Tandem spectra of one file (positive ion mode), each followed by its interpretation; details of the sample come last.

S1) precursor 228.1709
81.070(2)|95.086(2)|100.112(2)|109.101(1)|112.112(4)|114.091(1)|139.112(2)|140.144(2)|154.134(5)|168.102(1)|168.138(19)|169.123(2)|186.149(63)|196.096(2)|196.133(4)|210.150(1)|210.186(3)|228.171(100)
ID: Ion C11H22N3O2+, likely [M+H]+ of C11H21N3O2; structure open. Eluted at 4.9 min.
Annotated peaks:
- 228.171 = C11H22N3O2+ precursor
- 186.149 = C10H20NO2+ (loss of CH2N2)
- 168.138 = C10H18NO+ (loss of CH4N2O)
- 154.134 = C8H16N3+ (loss of C3H6O2)
- 112.112 = C7H14N+ (loss of C4H8N2O2)

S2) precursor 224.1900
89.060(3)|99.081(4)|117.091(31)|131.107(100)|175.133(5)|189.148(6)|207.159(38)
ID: Formula: undetermined. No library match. Eluted at 4.5 min.

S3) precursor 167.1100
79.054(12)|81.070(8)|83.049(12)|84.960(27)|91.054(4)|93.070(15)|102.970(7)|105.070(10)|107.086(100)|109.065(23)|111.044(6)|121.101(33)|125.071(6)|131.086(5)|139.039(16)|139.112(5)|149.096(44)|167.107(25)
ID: Formula: undetermined. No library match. Eluted at 4.6 min.

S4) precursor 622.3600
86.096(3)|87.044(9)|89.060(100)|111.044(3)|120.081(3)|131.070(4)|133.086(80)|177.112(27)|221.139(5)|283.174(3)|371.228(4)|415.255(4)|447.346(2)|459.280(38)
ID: By mass alone: 133.086 C6H13O3+, 89.060 C4H9O2+, 87.044 C4H7O2+. Commonly read as 133.086 (polyethylene glycol unit), 89.060 (polyethylene glycol unit), though other structures fit. Formula: undetermined. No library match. Eluted at 4.2 min.

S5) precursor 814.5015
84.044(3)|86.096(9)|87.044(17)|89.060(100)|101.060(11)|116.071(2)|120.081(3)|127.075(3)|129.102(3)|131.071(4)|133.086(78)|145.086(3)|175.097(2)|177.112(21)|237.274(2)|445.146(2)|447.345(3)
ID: Ion C35H76NO19+, likely [M+NH4]+ of C35H72O19; structure open. Eluted at 4.9 min.
Ranked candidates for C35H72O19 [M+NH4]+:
- OCCOCCOCCOCCOCCOCCOCCOCCOCCOCCOCCOCCOCCOCCOCCOCCOCC(O)CO (in silico): 0.08
- OCCOCCOCCOCCOCC(COCCOCCOCCO)(COCCOCCOCCOCCO)COCCOCCOCCOCCO: 0.05
- none of these: 0.87
Annotated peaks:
- 177.112 = C8H17O4+
- 133.086 = C6H13O3+
- 101.060 = C5H9O2+
- 89.060 = C4H9O2+
- 87.044 = C4H7O2+

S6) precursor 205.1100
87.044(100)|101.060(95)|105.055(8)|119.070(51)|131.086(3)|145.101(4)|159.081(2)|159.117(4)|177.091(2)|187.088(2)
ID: Formula: undetermined. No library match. Eluted at 4.5 min.

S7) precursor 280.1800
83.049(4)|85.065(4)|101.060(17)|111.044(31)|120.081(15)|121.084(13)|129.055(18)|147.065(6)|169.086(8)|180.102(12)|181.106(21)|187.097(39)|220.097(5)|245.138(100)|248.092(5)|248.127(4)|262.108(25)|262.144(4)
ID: By mass alone: 120.081 C8H10N+, 101.060 C5H9O2+. Commonly read as 120.081 (phenylalanine immonium), though other structures fit. Formula: undetermined. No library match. Eluted at 4.6 min.

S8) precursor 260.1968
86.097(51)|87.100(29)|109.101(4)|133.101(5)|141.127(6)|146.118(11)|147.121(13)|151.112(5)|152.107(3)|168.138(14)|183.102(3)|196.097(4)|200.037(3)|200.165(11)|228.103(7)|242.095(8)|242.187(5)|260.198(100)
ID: Precursor loses H2O to 242.187. By mass alone: 168.138 C10H18NO+, 152.107 C9H14NO+, 151.112 C10H15O+, 146.118 C7H16NO2+, 141.127 C9H17O+, 109.101 C8H13+, 86.097 C5H12N+. Commonly read as 86.097 (leucine or isoleucine immonium), though other structures fit. Formula: undetermined. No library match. Eluted at 4.8 min.

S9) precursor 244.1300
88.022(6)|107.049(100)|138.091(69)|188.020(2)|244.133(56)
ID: By mass alone: 138.091 C8H12NO+, 107.049 C7H7O+. Formula: undetermined. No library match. Eluted at 4.5 min.

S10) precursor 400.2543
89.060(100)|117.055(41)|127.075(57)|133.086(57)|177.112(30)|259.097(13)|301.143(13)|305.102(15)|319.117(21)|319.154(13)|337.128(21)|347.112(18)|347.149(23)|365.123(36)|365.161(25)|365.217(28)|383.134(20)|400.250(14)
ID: Ion C17H38NO9+, likely [M+NH4]+ of C17H34O9; structure open. A better scan would help confirm this. Eluted at 4.6 min.
Annotated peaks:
- 400.250 = C17H38NO9+ precursor
- 365.217 = C17H33O8+ (loss of H2O + NH3)
- 177.112 = C8H17O4+
- 133.086 = C6H13O3+
- 127.075 = C7H11O2+
- 117.055 = C5H9O3+
- 89.060 = C4H9O2+

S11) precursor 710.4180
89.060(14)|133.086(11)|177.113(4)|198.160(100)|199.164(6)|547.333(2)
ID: By mass alone: 133.086 C6H13O3+, 89.060 C4H9O2+. Formula: undetermined. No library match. Eluted at 4.5 min.

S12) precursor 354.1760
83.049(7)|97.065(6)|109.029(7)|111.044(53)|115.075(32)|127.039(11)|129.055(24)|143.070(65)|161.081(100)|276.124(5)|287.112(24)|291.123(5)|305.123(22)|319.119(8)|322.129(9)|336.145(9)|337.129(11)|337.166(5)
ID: Tentative composition C14H28NO9+. Eluted at 4.3 min.
Ranked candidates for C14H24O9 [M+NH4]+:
- Agar, COC1C(O)C(CO)OC(OC2C3COC2C(O)C(C)O3)C1O: 0.38
- none of these: 0.62
Annotated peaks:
- 305.123 = C13H21O8+ (loss of CH7NO)
- 287.112 = C13H19O7+ (loss of CH9NO2)
- 161.081 = C7H13O4+ (loss of C7H15NO5)
- 143.070 = C7H11O3+
- 129.055 = C6H9O3+
- 127.039 = C6H7O3+
- 115.075 = C6H11O2+
- 111.044 = C6H7O2+
- 109.029 = C6H5O2+
- 97.065 = C6H9O+
- 83.049 = C5H7O+

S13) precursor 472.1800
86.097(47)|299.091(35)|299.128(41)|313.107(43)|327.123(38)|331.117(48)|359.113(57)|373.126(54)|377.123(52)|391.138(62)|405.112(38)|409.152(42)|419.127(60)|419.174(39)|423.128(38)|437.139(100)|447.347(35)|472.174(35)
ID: Composition C21H30NO11+; not identified further. Eluted at 4.6 min.
Annotated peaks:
- 423.128 = C20H23O10+ (loss of CH7NO)
- 391.138 = C20H23O8+ (loss of CH7NO3)
- 377.123 = C19H21O8+ (loss of C2H9NO3)
- 359.113 = C19H19O7+ (loss of C2H11NO4)
- 331.117 = C18H19O6+ (loss of C3H11NO5)
- 327.123 = C19H19O5+ (loss of C2H11NO6)
- 313.107 = C18H17O5+ (loss of C3H13NO6)
- 299.128 = C18H19O4+ (loss of C3H11NO7)

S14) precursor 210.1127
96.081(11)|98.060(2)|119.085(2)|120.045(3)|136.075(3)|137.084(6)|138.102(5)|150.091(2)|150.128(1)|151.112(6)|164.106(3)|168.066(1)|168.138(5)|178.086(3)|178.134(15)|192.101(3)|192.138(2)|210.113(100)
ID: Composition C11H16NO3+; not identified further. Eluted at 4.3 min.
Annotated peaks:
- 210.113 = C11H16NO3+ precursor
- 192.101 = C11H14NO2+ (loss of H2O)
- 178.086 = C10H12NO2+ (loss of CH4O)
- 168.066 = C8H10NO3+ (loss of C3H6)
- 164.106 = C10H14NO+ (loss of CH2O2)
- 151.112 = C10H15O+ (loss of CHNO2)
- 150.091 = C9H12NO+ (loss of C2H4O2)
- 137.084 = C8H11NO+•
- 136.075 = C8H10NO+ (loss of C3H6O2)
- 120.045 = C7H6NO+ (loss of C4H10O2)
- 119.085 = C9H11+ (loss of C2H5NO3)
- 98.060 = C5H8NO+ (loss of C6H8O2)
- 96.081 = C6H10N+ (loss of C5H6O3)

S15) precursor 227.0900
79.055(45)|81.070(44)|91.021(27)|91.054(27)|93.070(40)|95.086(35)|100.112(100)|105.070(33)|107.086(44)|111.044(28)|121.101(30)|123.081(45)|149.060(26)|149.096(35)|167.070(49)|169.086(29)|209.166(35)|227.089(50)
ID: By mass alone: 169.086 C9H13O3+, 167.070 C9H11O3+, 149.096 C10H13O+, 123.081 C8H11O+, 121.101 C9H13+, 111.044 C6H7O2+, 107.086 C8H11+, 105.070 C8H9+, 95.086 C7H11+, 93.070 C7H9+, 91.054 C7H7+, 81.070 C6H9+, 79.055 C6H7+. Commonly read as 91.054 (benzyl or tropylium), though other structures fit. Formula: undetermined. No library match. Eluted at 4.5 min.

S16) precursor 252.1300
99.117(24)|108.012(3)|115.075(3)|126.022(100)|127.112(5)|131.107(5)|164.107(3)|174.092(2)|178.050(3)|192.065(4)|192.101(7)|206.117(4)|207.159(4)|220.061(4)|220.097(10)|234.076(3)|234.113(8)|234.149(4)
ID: By mass alone: 131.107 C7H15O2+, 99.117 C7H15+. Formula: undetermined. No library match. Eluted at 4.7 min.

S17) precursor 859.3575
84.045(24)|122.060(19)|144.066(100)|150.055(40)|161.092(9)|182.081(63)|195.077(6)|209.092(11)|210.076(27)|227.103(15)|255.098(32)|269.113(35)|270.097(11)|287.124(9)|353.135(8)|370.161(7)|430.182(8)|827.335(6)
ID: Tentative composition C36H55N6O18+. Eluted at 4.8 min.
Annotated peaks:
- 430.182 = C18H28N3O9+
- 370.161 = C16H24N3O7+
- 353.135 = C16H21N2O7+
- 287.124 = C12H19N2O6+
- 270.097 = C12H16NO6+
- 269.113 = C12H17N2O5+
- 255.098 = C11H15N2O5+
- 227.103 = C10H15N2O4+
- 210.076 = C10H12NO4+
- 209.092 = C10H13N2O3+
- 195.077 = C9H11N2O3+
- 182.081 = C9H12NO3+
- 161.092 = C6H13N2O3+
- 150.055 = C8H8NO2+
- 144.066 = C6H10NO3+
- 122.060 = C7H8NO+
- 84.045 = C4H6NO+

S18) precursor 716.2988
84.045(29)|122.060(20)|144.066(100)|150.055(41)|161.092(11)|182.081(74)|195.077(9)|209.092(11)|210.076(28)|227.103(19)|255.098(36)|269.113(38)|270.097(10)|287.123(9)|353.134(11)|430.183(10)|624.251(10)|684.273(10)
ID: Tentative composition C30H46N5O15+. Eluted at 4.4 min.
Annotated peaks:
- 684.273 = C29H42N5O14+ (loss of CH4O)
- 624.251 = C27H38N5O12+ (loss of C3H8O3)
- 430.183 = C18H28N3O9+
- 353.134 = C16H21N2O7+
- 287.123 = C12H19N2O6+
- 270.097 = C12H16NO6+
- 269.113 = C12H17N2O5+
- 255.098 = C11H15N2O5+
- 227.103 = C10H15N2O4+
- 210.076 = C10H12NO4+
- 209.092 = C10H13N2O3+
- 195.077 = C9H11N2O3+
- 182.081 = C9H12NO3+
- 161.092 = C6H13N2O3+
- 150.055 = C8H8NO2+
- 144.066 = C6H10NO3+
- 122.060 = C7H8NO+
- 84.045 = C4H6NO+

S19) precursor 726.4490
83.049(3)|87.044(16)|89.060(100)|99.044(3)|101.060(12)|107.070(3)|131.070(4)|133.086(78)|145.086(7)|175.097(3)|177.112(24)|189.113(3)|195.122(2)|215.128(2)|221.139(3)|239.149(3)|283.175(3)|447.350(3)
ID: Ion C31H68NO17+, likely [M+NH4]+ of C31H64O17; structure open. Eluted at 4.6 min.
Ranked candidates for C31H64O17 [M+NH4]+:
- OCCOCCOCCOCCOCCOCCOCCOCC(O)COCCOCCOCCOCCOCCOCCOCCO (in silico): 0.07
- OCCOCCOCCOCCOCCOCCOCCOCCOCC(O)COCCOCCOCCOCCOCCOCCO (in silico): 0.03
- none of these: 0.90
Annotated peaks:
- 177.112 = C8H17O4+
- 145.086 = C7H13O3+
- 133.086 = C6H13O3+
- 131.070 = C6H11O3+
- 101.060 = C5H9O2+
- 89.060 = C4H9O2+
- 87.044 = C4H7O2+

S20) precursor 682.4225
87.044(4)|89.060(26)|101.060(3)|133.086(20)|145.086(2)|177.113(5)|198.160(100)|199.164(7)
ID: Tentative composition C29H64NO16+. A better scan would help confirm this. Eluted at 4.5 min.

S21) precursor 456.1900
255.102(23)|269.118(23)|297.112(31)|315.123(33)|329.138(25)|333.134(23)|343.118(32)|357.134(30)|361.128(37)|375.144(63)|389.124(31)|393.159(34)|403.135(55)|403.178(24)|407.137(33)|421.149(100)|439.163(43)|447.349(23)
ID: Precursor loses NH3 to 439.163. Formula: undetermined. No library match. Eluted at 4.7 min.

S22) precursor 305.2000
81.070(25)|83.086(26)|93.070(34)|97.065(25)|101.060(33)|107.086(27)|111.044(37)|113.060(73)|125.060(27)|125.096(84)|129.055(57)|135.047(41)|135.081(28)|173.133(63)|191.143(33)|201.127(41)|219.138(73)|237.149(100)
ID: By mass alone: 173.133 C13H17+, 125.096 C8H13O+, 113.060 C6H9O2+, 107.086 C8H11+, 101.060 C5H9O2+, 97.065 C6H9O+, 93.070 C7H9+, 83.086 C6H11+, 81.070 C6H9+. Formula: undetermined. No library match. Eluted at 4.2 min.

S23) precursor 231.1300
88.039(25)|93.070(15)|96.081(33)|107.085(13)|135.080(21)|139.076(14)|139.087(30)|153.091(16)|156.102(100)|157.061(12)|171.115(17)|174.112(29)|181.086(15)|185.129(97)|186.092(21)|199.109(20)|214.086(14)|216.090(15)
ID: By mass alone: 156.102 C8H14NO2+. Formula: undetermined. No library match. Eluted at 4.2 min.

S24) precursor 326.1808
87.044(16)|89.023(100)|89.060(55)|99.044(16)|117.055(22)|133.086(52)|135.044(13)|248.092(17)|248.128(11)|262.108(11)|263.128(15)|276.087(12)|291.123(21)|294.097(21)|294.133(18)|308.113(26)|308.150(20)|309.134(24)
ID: [M+NH4]+ of C13H24O8; best candidate, uncertain: 1,3,6,9,12,15,18-heptaoxacycloicosan-2-one, O=C1OCCOCCOCCOCCOCCOCCO1. A better scan would help confirm this. Eluted at 4.3 min.
Ranked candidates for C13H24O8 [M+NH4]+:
- 1,3,6,9,12,15,18-heptaoxacycloicosan-2-one, O=C1OCCOCCOCCOCCOCCOCCO1: 0.68
- none of these: 0.32
Annotated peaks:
- 135.044 = C8H7O2+ (loss of C5H21NO6)
- 133.086 = C6H13O3+ (loss of C7H15NO5)
- 117.055 = C5H9O3+
- 99.044 = C5H7O2+
- 89.060 = C4H9O2+
- 89.023 = C3H5O3+
- 87.044 = C4H7O2+

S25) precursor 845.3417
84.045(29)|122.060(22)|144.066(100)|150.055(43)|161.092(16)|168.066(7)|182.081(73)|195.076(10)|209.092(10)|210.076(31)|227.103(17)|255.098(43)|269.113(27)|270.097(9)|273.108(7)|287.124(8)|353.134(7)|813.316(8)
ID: By mass alone: 168.066 C8H10NO3+, 161.092 C6H13N2O3+, 144.066 C6H10NO3+, 122.060 C7H8NO+, 84.045 C4H6NO+. Commonly read as 84.045 (glutamate or glutamine fragment), though other structures fit. Formula: undetermined. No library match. Eluted at 4.4 min.

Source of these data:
Source given for the study: environmental samples
Instrument: Q Exactive
Preparation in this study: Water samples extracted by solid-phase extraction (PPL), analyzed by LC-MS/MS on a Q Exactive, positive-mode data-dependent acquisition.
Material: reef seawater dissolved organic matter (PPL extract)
Setting: coral reef, Moorea
Extract: solid-phase extraction (PPL)
Title: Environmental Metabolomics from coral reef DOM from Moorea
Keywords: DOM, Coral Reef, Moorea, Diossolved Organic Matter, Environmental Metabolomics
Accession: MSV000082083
